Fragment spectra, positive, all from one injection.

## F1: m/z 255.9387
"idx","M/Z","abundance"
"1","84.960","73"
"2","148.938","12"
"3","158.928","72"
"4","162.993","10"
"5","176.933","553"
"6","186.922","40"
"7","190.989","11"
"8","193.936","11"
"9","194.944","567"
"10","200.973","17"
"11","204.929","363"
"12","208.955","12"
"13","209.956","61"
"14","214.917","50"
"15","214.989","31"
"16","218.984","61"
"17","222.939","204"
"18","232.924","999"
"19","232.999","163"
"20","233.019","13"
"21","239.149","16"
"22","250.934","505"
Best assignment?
Likely inorganic or metal-containing ion. Observed at 32 s.

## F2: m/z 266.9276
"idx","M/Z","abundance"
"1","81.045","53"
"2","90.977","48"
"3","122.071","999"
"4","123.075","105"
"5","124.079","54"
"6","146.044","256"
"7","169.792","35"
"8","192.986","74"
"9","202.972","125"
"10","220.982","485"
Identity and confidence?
Unknown. Observed at 36 s.

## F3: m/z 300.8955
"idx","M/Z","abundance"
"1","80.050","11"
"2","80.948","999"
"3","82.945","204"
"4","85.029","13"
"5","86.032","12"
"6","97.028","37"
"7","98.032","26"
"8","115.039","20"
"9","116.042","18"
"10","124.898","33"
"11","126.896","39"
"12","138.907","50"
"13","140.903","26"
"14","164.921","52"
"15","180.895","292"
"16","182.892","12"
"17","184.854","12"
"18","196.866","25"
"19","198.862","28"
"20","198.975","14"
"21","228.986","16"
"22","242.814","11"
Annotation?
Likely inorganic or metal-containing ion. Observed at 38 s.

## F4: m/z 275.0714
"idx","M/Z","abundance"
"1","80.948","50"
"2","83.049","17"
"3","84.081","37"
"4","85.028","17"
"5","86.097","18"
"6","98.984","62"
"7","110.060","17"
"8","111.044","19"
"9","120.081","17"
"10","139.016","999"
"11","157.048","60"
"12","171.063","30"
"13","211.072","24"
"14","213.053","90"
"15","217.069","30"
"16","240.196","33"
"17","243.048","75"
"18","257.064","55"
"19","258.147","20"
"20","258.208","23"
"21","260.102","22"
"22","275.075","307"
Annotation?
Ranked ion formulas (unconfirmed): C8H20O6PS+ (score 0.13, explains 40%). Observed at 39 s.

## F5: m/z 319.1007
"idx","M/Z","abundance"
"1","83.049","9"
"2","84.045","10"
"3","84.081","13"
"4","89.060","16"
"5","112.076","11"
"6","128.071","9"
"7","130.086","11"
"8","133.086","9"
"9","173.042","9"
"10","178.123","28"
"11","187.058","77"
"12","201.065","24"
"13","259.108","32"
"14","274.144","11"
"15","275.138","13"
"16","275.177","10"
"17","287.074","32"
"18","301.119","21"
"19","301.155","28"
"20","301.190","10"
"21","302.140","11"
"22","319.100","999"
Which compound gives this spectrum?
Losses from the precursor: CH4O to 287.074, C5H8O4 to 187.058, C6H10O4 to 173.042. Low-mass fragments fit 133.086 C6H13O3+, 130.086 C6H12NO2+, 128.071 C6H10NO2+, 112.076 C6H10NO+, 89.060 C4H9O2+, 84.081 C5H10N+, 84.045 C4H6NO+, 83.049 C5H7O+. Possible markers: 89.060 (polyethylene glycol unit), 84.081 (lysine or pipecolate immonium). Observed at 42 s.

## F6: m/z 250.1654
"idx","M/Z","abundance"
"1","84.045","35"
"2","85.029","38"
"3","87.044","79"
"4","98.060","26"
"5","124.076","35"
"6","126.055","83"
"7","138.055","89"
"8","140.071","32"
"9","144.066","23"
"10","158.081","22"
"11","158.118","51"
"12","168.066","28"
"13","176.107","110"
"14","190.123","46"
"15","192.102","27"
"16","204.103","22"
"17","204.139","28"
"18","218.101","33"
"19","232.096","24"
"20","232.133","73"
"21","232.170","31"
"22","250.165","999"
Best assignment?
Low-mass fragments fit 158.118 C8H16NO2+, 87.044 C4H7O2+. Observed at 42 s.

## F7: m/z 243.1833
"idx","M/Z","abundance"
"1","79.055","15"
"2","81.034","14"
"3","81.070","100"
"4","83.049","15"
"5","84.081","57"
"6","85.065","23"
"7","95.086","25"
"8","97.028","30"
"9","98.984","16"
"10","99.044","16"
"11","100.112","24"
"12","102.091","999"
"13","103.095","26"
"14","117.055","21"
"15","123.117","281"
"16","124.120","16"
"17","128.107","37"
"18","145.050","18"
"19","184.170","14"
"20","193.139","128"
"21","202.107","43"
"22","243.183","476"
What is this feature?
Low-mass fragments fit 123.117 C9H15+, 102.091 C5H12NO+, 84.081 C5H10N+, 81.070 C6H9+. Observed at 44 s.

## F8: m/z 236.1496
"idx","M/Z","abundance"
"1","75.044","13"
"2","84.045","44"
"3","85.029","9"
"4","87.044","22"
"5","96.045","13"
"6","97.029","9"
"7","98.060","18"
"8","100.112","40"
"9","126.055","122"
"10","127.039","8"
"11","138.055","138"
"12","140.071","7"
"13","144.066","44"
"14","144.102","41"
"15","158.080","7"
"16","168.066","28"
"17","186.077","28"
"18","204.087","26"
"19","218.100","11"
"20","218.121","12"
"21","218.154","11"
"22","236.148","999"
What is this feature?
Low-mass fragments fit 144.102 C7H14NO2+, 100.112 C6H14N+, 87.044 C4H7O2+, 75.044 C3H7O2+. Observed at 45 s.

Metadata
Mass spectrometer: Q Exactive
Run type: standard
Material: DOM standard
Dataset: Moorea2021 Diel PearlJam Recharge
Tags: Coral reefs, DOM
